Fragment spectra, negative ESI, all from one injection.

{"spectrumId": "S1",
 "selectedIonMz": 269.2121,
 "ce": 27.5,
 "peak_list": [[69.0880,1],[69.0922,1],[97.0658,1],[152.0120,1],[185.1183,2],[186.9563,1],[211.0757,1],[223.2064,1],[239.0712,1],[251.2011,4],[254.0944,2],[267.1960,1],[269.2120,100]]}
The ion is C16H29O3-.

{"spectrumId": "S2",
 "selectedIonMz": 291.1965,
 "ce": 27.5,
 "peak_list": [[56.9771,1],[59.0139,6,"C2H3O2-"],[71.0502,28,"C4H7O-"],[97.0658,10,"C6H9O-"],[101.0610,1],[103.8958,1],[115.1556,1],[118.0169,1],[121.0291,1,"C7H5O2-"],[162.8387,1],[181.1227,2,"C11H17O2-"],[207.1393,4,"C13H19O2-"],[209.0449,2],[219.1388,4,"C14H19O2-"],[223.2277,1],[235.1704,4,"C15H23O2-"],[247.1693,1],[247.2060,2,"C17H27O-"],[273.1850,2],[291.1965,100,"C18H27O3- (precursor)"]]}
Probably FA 18:4;O, C18H28O3, as [M-H]-. Estimated probability 0.76.

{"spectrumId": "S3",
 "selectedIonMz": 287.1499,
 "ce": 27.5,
 "peak_list": [[59.0137,11,"C2H3O2-"],[71.0138,10,"C3H3O2-"],[71.0503,3,"C4H7O-"],[73.0294,10,"C3H5O2-"],[81.0345,1,"C5H5O-"],[83.0501,4,"C5H7O-"],[97.0295,2,"C5H5O2-"],[99.0452,2,"C5H7O2-"],[101.0607,3,"C5H9O2-"],[115.0401,4,"C5H7O3-"],[123.0817,4,"C8H11O-"],[125.0973,1,"C8H13O-"],[141.0921,13,"C8H13O2-"],[145.0505,6,"C6H9O4-"],[169.0868,1,"C9H13O3-"],[207.1388,7,"C13H19O2-"],[209.1185,1,"C12H17O3-"],[225.1498,5,"C13H21O3-"],[233.1182,1,"C14H17O3-"],[251.1289,3,"C14H19O4-"],[269.1393,15,"C14H21O5-"],[287.1498,100,"C14H23O6- (precursor)"]]}
Probably FA 14:2;O4, C14H24O6, as [M-H]-. Estimated probability 0.81.

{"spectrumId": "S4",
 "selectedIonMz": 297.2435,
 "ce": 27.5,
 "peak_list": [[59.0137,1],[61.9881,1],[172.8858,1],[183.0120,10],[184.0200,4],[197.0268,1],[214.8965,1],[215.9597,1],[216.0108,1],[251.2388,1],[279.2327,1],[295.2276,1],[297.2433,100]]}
The ion is C18H33O3-.

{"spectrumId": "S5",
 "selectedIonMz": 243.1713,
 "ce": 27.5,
 "peak_list": [[59.0136,1],[82.0661,1],[114.0922,1],[129.1033,4,"C6H13N2O-"],[130.0873,41,"C6H12NO2-"],[159.0448,2],[172.0529,1],[173.0604,1],[199.0391,2],[199.1815,22,"C11H23N2O-"],[200.0472,1],[201.0557,5],[215.0708,1],[225.0560,1],[243.1712,100,"C12H23N2O3- (precursor)"]]}
Likely formula C12H24N2O3 ([M-H]-, ion C12H23N2O3-). Likely class: Carboxylic acids and derivatives. Estimated probability 0.97.
Possible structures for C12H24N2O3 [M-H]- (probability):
Leucylleucine, CC(C)CC(N)C(=O)NC(CC(C)C)C(=O)O (30%)
H-Leu-Ile-OH, CCC(C)C(NC(=O)C(N)CC(C)C)C(=O)O (13%)
H-Ile-Leu-OH, CCC(C)C(N)C(=O)NC(CC(C)C)C(=O)O (5%)
Isoleucylisoleucine, CCC(C)C(N)C(=O)NC(C(=O)O)C(C)CC (4%)
something else (48%)

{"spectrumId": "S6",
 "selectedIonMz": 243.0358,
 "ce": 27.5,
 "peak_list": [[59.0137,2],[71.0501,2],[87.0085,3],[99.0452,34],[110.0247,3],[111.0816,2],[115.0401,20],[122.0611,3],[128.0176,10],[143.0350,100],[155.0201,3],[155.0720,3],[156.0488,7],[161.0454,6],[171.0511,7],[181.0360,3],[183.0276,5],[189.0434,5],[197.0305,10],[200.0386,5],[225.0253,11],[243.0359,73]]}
Mass differences fit H2O to 225.0253.

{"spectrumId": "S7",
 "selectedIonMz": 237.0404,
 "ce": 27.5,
 "peak_list": [[59.0137,4],[71.0138,18,"C3H3O2-"],[115.0036,9,"C4H3O4-"],[121.0295,100,"C7H5O2-"]]}
[M-H]- of C11H10O6; best candidate, uncertain: 2-(benzoyloxy)butanedioic acid, O=C(O)CC(OC(=O)c1ccccc1)C(=O)O. Likely class: Benzene and substituted derivatives. Estimated probability 0.70.
Possible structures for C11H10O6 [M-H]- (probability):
2-(benzoyloxy)butanedioic acid, O=C(O)CC(OC(=O)c1ccccc1)C(=O)O (70%)
something else (30%)

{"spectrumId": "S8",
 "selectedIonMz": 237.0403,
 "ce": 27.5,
 "peak_list": [[71.0138,20,"C3H3O2-"],[115.0038,8,"C4H3O4-"],[121.0295,100,"C7H5O2-"]]}
[M-H]- of C11H10O6; best candidate, uncertain: 2-(benzoyloxy)butanedioic acid, O=C(O)CC(OC(=O)c1ccccc1)C(=O)O. Likely class: Benzene and substituted derivatives. Estimated probability 0.70.
Possible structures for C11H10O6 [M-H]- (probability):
2-(benzoyloxy)butanedioic acid, O=C(O)CC(OC(=O)c1ccccc1)C(=O)O (70%)
something else (30%)

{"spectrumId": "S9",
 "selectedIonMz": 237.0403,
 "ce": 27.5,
 "peak_list": [[71.0138,19,"C3H3O2-"],[115.0037,10,"C4H3O4-"],[121.0295,100,"C7H5O2-"],[122.0332,2]]}
[M-H]- of C11H10O6; best candidate, uncertain: 2-(benzoyloxy)butanedioic acid, O=C(O)CC(OC(=O)c1ccccc1)C(=O)O. Likely class: Benzene and substituted derivatives. Estimated probability 0.70.
Possible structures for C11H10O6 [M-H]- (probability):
2-(benzoyloxy)butanedioic acid, O=C(O)CC(OC(=O)c1ccccc1)C(=O)O (70%)
something else (30%)

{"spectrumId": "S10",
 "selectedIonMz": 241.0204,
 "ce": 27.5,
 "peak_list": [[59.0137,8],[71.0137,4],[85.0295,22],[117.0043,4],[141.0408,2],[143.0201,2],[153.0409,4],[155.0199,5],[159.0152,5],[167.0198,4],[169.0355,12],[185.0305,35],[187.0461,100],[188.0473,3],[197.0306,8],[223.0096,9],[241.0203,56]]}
Tentative composition C6H9O10-.

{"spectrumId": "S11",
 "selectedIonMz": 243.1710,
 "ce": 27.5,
 "peak_list": [[66.0348,1],[82.0662,6,"C5H8N-"],[84.0819,1],[112.0769,1],[114.0923,1],[129.1034,5,"C6H13N2O-"],[130.0874,45,"C6H12NO2-"],[182.1549,4,"C11H20NO-"],[199.1815,25,"C11H23N2O-"],[243.1712,100,"C12H23N2O3- (precursor)"]]}
Likely formula C12H24N2O3 ([M-H]-, ion C12H23N2O3-). Likely class: Carboxylic acids and derivatives. Estimated probability 1.00.
Possible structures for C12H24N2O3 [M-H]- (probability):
Leucylleucine, CC(C)CC(N)C(=O)NC(CC(C)C)C(=O)O (30%)
H-Leu-Ile-OH, CCC(C)C(NC(=O)C(N)CC(C)C)C(=O)O (13%)
H-Ile-Leu-OH, CCC(C)C(N)C(=O)NC(CC(C)C)C(=O)O (5%)
Isoleucylisoleucine, CCC(C)C(N)C(=O)NC(C(=O)O)C(C)CC (4%)
something else (48%)

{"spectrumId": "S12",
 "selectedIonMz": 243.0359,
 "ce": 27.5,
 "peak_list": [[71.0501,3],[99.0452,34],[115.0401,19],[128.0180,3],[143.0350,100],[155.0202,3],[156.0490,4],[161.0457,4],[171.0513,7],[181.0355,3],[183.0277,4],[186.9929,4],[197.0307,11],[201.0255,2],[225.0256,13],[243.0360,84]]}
Mass differences fit H2O to 225.0256, CH2O2 to 197.0307.

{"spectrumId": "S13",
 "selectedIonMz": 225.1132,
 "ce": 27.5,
 "peak_list": [[57.0343,2],[59.0137,100,"C2H3O2-"],[97.0657,2],[123.0088,8],[146.0609,5],[147.0813,3],[151.0036,3],[155.1074,2],[165.0917,3],[180.1031,2],[181.1231,2],[195.0297,22],[210.0532,29],[225.1129,41,"C12H17O4- (precursor)"]]}
Likely formula C12H18O4 ([M-H]-, ion C12H17O4-). Likely class: Fatty Acyls. Estimated probability 0.90.
Possible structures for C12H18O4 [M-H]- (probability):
12-hydroxyjasmonic acid, O=C(O)CC1CCC(=O)C1CC=CCCO (17%)
something else (83%)

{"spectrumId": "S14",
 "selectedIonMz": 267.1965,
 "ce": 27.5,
 "peak_list": [[59.0137,2,"C2H3O2-"],[83.0501,1,"C5H7O-"],[99.0817,2,"C6H11O-"],[121.0288,1,"C7H5O2-"],[124.8444,1],[165.1285,2,"C11H17O-"],[223.2067,1,"C15H27O-"],[267.1965,100,"C16H27O3- (precursor)"]]}
Tentatively the lipid FA 16:2;O (C16H28O3, [M-H]-). Estimated probability 0.56.

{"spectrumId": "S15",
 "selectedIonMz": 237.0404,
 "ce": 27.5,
 "peak_list": [[71.0138,20,"C3H3O2-"],[115.0037,9,"C4H3O4-"],[121.0295,100,"C7H5O2-"]]}
[M-H]- of C11H10O6; best candidate, uncertain: 2-(benzoyloxy)butanedioic acid, O=C(O)CC(OC(=O)c1ccccc1)C(=O)O. Likely class: Benzene and substituted derivatives. Estimated probability 0.70.
Possible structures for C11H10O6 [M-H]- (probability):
2-(benzoyloxy)butanedioic acid, O=C(O)CC(OC(=O)c1ccccc1)C(=O)O (70%)
something else (30%)

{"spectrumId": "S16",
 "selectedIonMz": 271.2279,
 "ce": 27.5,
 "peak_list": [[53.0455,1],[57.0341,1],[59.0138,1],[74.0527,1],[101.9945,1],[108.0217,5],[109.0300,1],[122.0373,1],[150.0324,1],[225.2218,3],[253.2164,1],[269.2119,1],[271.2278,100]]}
The ion is C16H31O3-.

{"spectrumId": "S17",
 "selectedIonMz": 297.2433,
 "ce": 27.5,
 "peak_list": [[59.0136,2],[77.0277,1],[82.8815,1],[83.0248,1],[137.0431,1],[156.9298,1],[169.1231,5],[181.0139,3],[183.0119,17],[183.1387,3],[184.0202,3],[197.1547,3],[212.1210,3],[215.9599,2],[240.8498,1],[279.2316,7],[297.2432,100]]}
The ion is C18H33O3-.

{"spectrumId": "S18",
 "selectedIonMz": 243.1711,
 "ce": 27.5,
 "peak_list": [[82.0662,6,"C5H8N-"],[84.0817,1],[112.0768,1],[114.0923,1],[129.1034,5,"C6H13N2O-"],[130.0873,43,"C6H12NO2-"],[182.1550,4,"C11H20NO-"],[199.1815,25,"C11H23N2O-"],[243.1712,100,"C12H23N2O3- (precursor)"]]}
Likely formula C12H24N2O3 ([M-H]-, ion C12H23N2O3-). Likely class: Carboxylic acids and derivatives. Estimated probability 1.00.
Possible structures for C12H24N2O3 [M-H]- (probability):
Leucylleucine, CC(C)CC(N)C(=O)NC(CC(C)C)C(=O)O (30%)
H-Leu-Ile-OH, CCC(C)C(NC(=O)C(N)CC(C)C)C(=O)O (13%)
H-Ile-Leu-OH, CCC(C)C(N)C(=O)NC(CC(C)C)C(=O)O (5%)
Isoleucylisoleucine, CCC(C)C(N)C(=O)NC(C(=O)O)C(C)CC (4%)
something else (48%)

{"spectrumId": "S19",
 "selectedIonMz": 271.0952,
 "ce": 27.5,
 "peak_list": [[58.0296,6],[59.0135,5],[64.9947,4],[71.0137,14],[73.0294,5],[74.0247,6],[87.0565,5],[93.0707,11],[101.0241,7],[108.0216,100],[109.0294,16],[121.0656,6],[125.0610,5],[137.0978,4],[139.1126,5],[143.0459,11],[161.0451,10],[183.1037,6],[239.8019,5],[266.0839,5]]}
Ranked ion formulas (unconfirmed): C9H20O7P- (score 0.84, explains 67%). Assuming C9H20O7P-: fragments: 139.1126 C9H15O-, 137.0978 C9H13O-, 125.0610 C7H9O2-, 121.0656 C8H9O-, 109.0294 C6H5O2-, 101.0241 C4H5O3-, 93.0707 C7H9-, 73.0294 C3H5O2-, 71.0137 C3H3O2-, 59.0135 C2H3O2-.

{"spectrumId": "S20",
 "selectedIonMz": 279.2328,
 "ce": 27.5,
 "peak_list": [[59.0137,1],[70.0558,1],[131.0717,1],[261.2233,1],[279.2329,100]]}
The ion is C18H31O2-.

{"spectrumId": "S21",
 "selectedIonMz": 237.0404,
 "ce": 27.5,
 "peak_list": [[71.0138,19,"C3H3O2-"],[115.0037,10,"C4H3O4-"],[121.0295,100,"C7H5O2-"],[122.0324,2]]}
[M-H]- of C11H10O6; best candidate, uncertain: 2-(benzoyloxy)butanedioic acid, O=C(O)CC(OC(=O)c1ccccc1)C(=O)O. Likely class: Benzene and substituted derivatives. Estimated probability 0.70.
Possible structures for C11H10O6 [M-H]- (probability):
2-(benzoyloxy)butanedioic acid, O=C(O)CC(OC(=O)c1ccccc1)C(=O)O (70%)
something else (30%)

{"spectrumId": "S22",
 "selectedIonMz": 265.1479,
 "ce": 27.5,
 "peak_list": [[96.9601,97,"HO4S-"],[265.1477,100,"C12H25O4S- (precursor)"]]}
[M-H]- of C12H26O4S; probably Dodecyl sulfate, CCCCCCCCCCCCOS(=O)(=O)O or a near isomer. Likely class: Organic sulfuric acids and derivatives. Estimated probability 0.79.
Possible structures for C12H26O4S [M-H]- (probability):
Dodecyl sulfate, CCCCCCCCCCCCOS(=O)(=O)O (79%)
something else (21%)

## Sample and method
Species named by the depositors: Stemona japonica
Instrument: Q Exactive
Project: Reference metabolome of Stemona japonica, several tissues, redundant spectra removed
